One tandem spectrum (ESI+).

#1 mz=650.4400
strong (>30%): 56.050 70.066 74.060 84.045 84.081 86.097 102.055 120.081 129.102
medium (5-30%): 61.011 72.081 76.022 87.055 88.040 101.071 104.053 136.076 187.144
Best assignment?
A weak lead: PC 25:1;O, C33H65NO9P, [M]+. The call may need more than this one scan. Retention time: 4.1 min.
Fragment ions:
56.050 = C3H6N+
70.066 = C4H8N+
72.081 = C4H10N+
74.060 = C3H8NO+
84.045 = C4H6NO+
84.081 = C5H10N+
86.097 = C5H12N+
88.040 = C3H6NO2+
102.055 = C4H8NO2+
120.081 = C8H10N+
136.076 = C8H10NO+

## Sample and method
Organism or sample type: Mus musculus
Instrument: Q Exactive
This injection: material: gallbladder; extract: methanol-water (1:1); method: reverse phase C18, positive ESI, Q Exactive
Dataset: ABX 3D Mouse Plates 1-16
Keywords: 3DMouse
Repository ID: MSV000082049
